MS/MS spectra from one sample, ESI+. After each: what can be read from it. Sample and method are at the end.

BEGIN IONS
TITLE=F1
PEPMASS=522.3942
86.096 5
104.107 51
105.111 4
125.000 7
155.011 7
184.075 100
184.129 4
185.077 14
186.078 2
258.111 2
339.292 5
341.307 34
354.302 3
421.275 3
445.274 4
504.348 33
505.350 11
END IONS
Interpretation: Tentatively the lipid LPC O-19:1 (C27H56NO6P, [M+H]+). The spectrum may be mixed. Retention 411 s.
Annotated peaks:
  m/z 86.096 C5H12N+
  m/z 104.107 C5H14NO+
  m/z 125.000 C2H6O4P+
  m/z 155.011 C3H8O5P+
  m/z 339.292 C21H39O3+ (C6H18NO3P lost)
  m/z 341.307 C21H41O3+ (C6H16NO3P lost)

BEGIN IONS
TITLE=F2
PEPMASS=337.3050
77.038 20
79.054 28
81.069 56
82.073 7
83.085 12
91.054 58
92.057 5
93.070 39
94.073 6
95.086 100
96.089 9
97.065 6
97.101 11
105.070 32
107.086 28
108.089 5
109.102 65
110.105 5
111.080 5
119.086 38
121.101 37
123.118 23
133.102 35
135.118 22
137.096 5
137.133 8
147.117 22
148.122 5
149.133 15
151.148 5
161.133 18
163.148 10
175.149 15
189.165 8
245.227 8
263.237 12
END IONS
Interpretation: Small ions: 137.133 C10H17+, 135.118 C10H15+, 133.102 C10H13+, 123.118 C9H15+, 121.101 C9H13+, 119.086 C9H11+, 109.102 C8H13+, 107.086 C8H11+, 105.070 C8H9+, 97.101 C7H13+, 95.086 C7H11+, 93.070 C7H9+, 91.054 C7H7+, 83.085 C6H11+, 79.054 C6H7+, 77.038 C6H5+. Often a marker: 91.054 (benzyl or tropylium); isomers are possible. The spectrum may be mixed. Retention 419 s.

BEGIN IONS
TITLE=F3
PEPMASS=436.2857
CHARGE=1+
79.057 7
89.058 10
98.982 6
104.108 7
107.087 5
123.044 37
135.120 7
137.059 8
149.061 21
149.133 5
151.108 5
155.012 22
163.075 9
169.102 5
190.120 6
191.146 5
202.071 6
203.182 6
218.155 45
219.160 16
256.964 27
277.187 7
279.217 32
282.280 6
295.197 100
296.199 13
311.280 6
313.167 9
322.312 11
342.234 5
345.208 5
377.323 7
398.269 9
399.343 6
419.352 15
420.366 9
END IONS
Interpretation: The ion is C21H43NO6P+. This ion alone may not settle the call. Retention 409 s.

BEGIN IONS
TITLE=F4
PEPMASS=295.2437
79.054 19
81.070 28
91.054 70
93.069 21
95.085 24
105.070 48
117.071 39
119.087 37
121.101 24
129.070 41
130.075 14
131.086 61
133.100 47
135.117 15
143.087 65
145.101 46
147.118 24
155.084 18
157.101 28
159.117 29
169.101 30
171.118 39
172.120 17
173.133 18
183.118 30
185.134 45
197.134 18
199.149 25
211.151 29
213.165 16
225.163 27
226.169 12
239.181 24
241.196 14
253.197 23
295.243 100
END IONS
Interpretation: Best ion formula, uncertain: C22H31+. Retention 417 s.
Annotated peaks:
  m/z 79.054 C6H7+
  m/z 81.070 C6H9+
  m/z 91.054 C7H7+
  m/z 93.069 C7H9+
  m/z 95.085 C7H11+
  m/z 105.070 C8H9+ (C14H22 lost)
  m/z 117.071 C9H9+ (C13H22 lost)
  m/z 119.087 C9H11+ (C13H20 lost)
  m/z 121.101 C9H13+ (C13H18 lost)
  m/z 129.070 C10H9+ (C12H22 lost)
  m/z 131.086 C10H11+ (C12H20 lost)
  m/z 135.117 C10H15+ (C12H16 lost)
  m/z 145.101 C11H13+ (C11H18 lost)
  m/z 147.118 C11H15+ (C11H16 lost)
  m/z 157.101 C12H13+ (C10H18 lost)
  m/z 159.117 C12H15+ (C10H16 lost)
  m/z 169.101 C13H13+ (C9H18 lost)
  m/z 171.118 C13H15+ (C9H16 lost)
  m/z 173.133 C13H17+ (C9H14 lost)
  m/z 183.118 C14H15+ (C8H16 lost)
  m/z 185.134 C14H17+ (C8H14 lost)
  m/z 197.134 C15H17+ (C7H14 lost)
  m/z 199.149 C15H19+ (C7H12 lost)
  m/z 213.165 C16H21+ (C6H10 lost)
  m/z 225.163 C17H21+ (C5H10 lost)
  m/z 239.181 C18H23+ (C4H8 lost)
  m/z 241.196 C18H25+ (C4H6 lost)
  m/z 253.197 C19H25+ (C3H6 lost)
  m/z 295.243 C22H31+ precursor

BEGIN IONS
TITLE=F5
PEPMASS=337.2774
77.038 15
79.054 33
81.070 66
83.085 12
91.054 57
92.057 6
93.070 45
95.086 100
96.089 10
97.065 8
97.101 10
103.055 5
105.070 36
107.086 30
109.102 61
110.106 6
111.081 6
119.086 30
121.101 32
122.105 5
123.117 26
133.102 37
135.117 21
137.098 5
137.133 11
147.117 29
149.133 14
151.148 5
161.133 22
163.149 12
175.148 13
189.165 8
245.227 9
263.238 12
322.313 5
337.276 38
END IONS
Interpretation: Small ions: 137.133 C10H17+, 135.117 C10H15+, 133.102 C10H13+, 123.117 C9H15+, 121.101 C9H13+, 119.086 C9H11+, 109.102 C8H13+, 107.086 C8H11+, 105.070 C8H9+, 97.101 C7H13+, 95.086 C7H11+, 93.070 C7H9+, 91.054 C7H7+, 83.085 C6H11+, 81.070 C6H9+, 77.038 C6H5+. Often a marker: 91.054 (benzyl or tropylium); isomers are possible. The spectrum may be mixed. Retention 418 s.

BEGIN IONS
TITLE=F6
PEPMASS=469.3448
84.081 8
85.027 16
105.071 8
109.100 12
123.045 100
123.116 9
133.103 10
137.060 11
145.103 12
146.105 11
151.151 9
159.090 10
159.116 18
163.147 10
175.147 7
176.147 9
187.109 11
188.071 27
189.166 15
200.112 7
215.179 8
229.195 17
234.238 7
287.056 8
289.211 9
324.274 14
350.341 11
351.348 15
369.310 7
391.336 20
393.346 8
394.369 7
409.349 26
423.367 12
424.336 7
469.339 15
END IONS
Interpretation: Ranked ion formulas (unconfirmed): C29H45N2O3+ 0.37. Small ions: 145.103 C11H13+, 105.071 C8H9+, 84.081 C5H10N+. Retention 413 s.

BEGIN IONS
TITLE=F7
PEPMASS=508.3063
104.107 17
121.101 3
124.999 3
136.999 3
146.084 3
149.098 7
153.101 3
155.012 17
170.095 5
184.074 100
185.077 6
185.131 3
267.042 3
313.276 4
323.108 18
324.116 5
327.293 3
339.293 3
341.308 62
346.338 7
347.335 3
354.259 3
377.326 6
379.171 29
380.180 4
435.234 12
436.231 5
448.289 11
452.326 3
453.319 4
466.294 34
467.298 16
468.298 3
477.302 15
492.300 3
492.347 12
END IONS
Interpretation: Tentatively the lipid PC 16:1 (C24H46NO8P, [M+H]+). Retention 415 s.
Annotated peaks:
  m/z 104.107 C5H14NO+
  m/z 155.012 C3H8O5P+
  m/z 170.095 C5H17NO3P+
  m/z 184.074 C5H15NO4P+
  m/z 341.308 C21H41O3+ (C3H6NO5P lost)
  m/z 377.326 C21H45O5+ (C3H2NO3P lost)
  m/z 466.294 C22H45NO7P+ (C2H2O lost)

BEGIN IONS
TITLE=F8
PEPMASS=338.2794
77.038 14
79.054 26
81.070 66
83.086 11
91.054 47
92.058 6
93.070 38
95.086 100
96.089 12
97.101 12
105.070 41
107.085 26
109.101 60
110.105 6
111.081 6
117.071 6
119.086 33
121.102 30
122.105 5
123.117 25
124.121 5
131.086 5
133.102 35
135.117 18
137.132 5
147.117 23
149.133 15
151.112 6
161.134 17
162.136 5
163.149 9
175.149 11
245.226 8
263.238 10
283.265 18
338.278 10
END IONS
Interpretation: Tentatively the lipid MG 18:2 (C21H38O4, [M+H-H2O]+). The selected precursor is its M+1 isotope peak. Retention 417 s.

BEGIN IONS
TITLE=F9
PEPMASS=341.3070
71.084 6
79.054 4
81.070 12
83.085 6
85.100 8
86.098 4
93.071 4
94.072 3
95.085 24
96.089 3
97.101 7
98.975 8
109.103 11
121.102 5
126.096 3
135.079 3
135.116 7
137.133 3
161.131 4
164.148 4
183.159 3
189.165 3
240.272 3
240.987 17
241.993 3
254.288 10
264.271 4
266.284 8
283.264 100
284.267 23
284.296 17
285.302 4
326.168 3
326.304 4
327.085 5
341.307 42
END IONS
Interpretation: Best ion formula, uncertain: C21H41O3+. A better scan would help confirm this. Retention 412 s.
Annotated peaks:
  m/z 81.070 C6H9+
  m/z 83.085 C6H11+
  m/z 93.071 C7H9+
  m/z 95.085 C7H11+
  m/z 97.101 C7H13+
  m/z 109.103 C8H13+
  m/z 121.102 C9H13+
  m/z 283.264 C18H35O2+ (C3H6O lost)
  m/z 341.307 C21H41O3+ precursor

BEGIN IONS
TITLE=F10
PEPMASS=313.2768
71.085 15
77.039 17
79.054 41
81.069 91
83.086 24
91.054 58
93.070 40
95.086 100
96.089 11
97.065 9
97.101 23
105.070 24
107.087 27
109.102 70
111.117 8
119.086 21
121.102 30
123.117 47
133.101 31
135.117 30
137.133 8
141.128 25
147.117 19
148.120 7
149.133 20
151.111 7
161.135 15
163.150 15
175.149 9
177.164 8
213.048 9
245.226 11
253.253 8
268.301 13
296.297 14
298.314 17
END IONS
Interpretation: Ion C19H37O3+, likely [M+H]+ of C19H36O3; structure open. Retention 422 s.
Annotated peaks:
  m/z 71.085 C5H11+
  m/z 77.039 C6H5+
  m/z 79.054 C6H7+
  m/z 81.069 C6H9+
  m/z 83.086 C6H11+
  m/z 91.054 C7H7+
  m/z 93.070 C7H9+
  m/z 95.086 C7H11+
  m/z 97.065 C6H9O+
  m/z 97.101 C7H13+
  m/z 105.070 C8H9+
  m/z 109.102 C8H13+
  m/z 111.117 C8H15+
  m/z 119.086 C9H11+ (C10H26O3 lost)
  m/z 121.102 C9H13+ (C10H24O3 lost)
  m/z 123.117 C9H15+ (C10H22O3 lost)
  m/z 133.101 C10H13+ (C9H24O3 lost)
  m/z 135.117 C10H15+ (C9H22O3 lost)
  m/z 137.133 C10H17+ (C9H20O3 lost)
  m/z 141.128 C9H17O+ (C10H20O2 lost)
  m/z 147.117 C11H15+ (C8H22O3 lost)
  m/z 149.133 C11H17+ (C8H20O3 lost)
  m/z 245.226 C18H29+ (CH8O3 lost)
  m/z 253.253 C17H33O+ (C2H4O2 lost)

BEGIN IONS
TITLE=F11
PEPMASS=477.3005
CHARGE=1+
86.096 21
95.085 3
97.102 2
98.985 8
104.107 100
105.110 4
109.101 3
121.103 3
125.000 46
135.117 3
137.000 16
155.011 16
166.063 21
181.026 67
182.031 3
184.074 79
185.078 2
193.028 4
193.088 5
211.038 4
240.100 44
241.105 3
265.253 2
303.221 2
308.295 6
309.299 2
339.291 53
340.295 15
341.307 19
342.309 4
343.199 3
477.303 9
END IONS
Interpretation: Small ions: 104.107 C5H14NO+, 86.096 C5H12N+. Often a marker: 104.107 (choline); isomers are possible. Retention 417 s.

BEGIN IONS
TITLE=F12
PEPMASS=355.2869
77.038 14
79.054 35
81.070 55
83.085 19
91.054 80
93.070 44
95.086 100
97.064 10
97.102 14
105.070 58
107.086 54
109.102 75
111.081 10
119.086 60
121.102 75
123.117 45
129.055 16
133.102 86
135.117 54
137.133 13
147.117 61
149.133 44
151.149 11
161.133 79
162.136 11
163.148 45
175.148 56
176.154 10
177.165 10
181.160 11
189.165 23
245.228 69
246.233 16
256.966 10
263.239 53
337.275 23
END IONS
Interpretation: Ion C21H39O4+, likely [M+H]+ of C21H38O4; structure open. Retention 419 s.
Annotated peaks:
  m/z 77.038 C6H5+
  m/z 79.054 C6H7+
  m/z 81.070 C6H9+
  m/z 83.085 C6H11+
  m/z 91.054 C7H7+
  m/z 93.070 C7H9+
  m/z 95.086 C7H11+
  m/z 97.064 C6H9O+
  m/z 97.102 C7H13+
  m/z 105.070 C8H9+
  m/z 107.086 C8H11+
  m/z 109.102 C8H13+
  m/z 111.081 C7H11O+
  m/z 119.086 C9H11+
  m/z 121.102 C9H13+
  m/z 123.117 C9H15+
  m/z 129.055 C6H9O3+
  m/z 133.102 C10H13+
  m/z 135.117 C10H15+
  m/z 137.133 C10H17+
  m/z 147.117 C11H15+
  m/z 149.133 C11H17+
  m/z 151.149 C11H19+
  m/z 161.133 C12H17+ (C9H22O4 lost)
  m/z 163.148 C12H19+ (C9H20O4 lost)
  m/z 175.148 C13H19+ (C8H20O4 lost)
  m/z 177.165 C13H21+ (C8H18O4 lost)
  m/z 181.160 C12H21O+ (C9H18O3 lost)
  m/z 189.165 C14H21+ (C7H18O4 lost)
  m/z 245.228 C18H29+ (C3H10O4 lost)
  m/z 263.239 C18H31O+ (C3H8O3 lost)
  m/z 337.275 C21H37O3+ (H2O lost)

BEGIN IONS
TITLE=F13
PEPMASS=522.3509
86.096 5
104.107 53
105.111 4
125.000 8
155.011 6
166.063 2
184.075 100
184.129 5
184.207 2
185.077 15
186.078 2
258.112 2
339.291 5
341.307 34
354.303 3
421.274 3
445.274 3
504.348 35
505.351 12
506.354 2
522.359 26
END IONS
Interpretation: Small ions: 104.107 C5H14NO+, 86.096 C5H12N+. Often a marker: 104.107 (choline); isomers are possible. The spectrum may be mixed. Retention 410 s.

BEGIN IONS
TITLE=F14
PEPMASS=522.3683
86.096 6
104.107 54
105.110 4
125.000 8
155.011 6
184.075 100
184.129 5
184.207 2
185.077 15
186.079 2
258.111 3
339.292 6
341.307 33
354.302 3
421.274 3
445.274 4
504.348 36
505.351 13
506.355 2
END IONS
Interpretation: Small ions: 104.107 C5H14NO+, 86.096 C5H12N+. Often a marker: 104.107 (choline); isomers are possible. The spectrum may be mixed. Retention 410 s.

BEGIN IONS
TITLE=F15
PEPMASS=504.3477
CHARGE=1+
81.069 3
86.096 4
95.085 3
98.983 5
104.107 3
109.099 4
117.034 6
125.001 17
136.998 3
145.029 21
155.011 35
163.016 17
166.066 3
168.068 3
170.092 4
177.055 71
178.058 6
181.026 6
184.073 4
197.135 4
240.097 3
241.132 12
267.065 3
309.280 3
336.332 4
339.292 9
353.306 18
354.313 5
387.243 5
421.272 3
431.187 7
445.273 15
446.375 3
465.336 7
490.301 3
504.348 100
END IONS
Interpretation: Probably LPC 18:1, C26H52NO7P, as [M+H-H2O]+. This ion alone may not settle the call. Retention 410 s.
Annotated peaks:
  m/z 81.069 C6H9+
  m/z 86.096 C5H12N+
  m/z 104.107 C5H14NO+
  m/z 117.034 C8H5O+
  m/z 125.001 C2H6O4P+
  m/z 145.029 C9H5O2+
  m/z 155.011 C3H8O5P+
  m/z 163.016 C5H8O4P+
  m/z 166.066 C12H8N+
  m/z 177.055 C10H9O3+
  m/z 181.026 C5H10O5P+
  m/z 184.073 C5H15NO4P+
  m/z 309.280 C20H37O2+ (C6H14NO4P lost)
  m/z 339.292 C21H39O3+ (C5H12NO3P lost)
  m/z 353.306 C22H41O3+ (C4H10NO3P lost)
  m/z 445.273 C23H42O6P+ (C3H9N lost)
  m/z 465.336 C24H50O6P+ (C2HN lost)
  m/z 504.348 C26H51NO6P+ precursor

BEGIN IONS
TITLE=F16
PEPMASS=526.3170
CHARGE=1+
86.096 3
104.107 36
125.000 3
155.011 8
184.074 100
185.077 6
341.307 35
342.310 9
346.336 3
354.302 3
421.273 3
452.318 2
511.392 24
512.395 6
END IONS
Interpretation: Tentatively the lipid LPS 18:0 (C24H48NO9P, [M+H]+). Retention 412 s.
Annotated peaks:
  m/z 104.107 C5H14NO+
  m/z 155.011 C3H8O5P+
  m/z 184.074 C5H15NO4P+
  m/z 341.307 C21H41O3+ (C3H8NO6P lost)
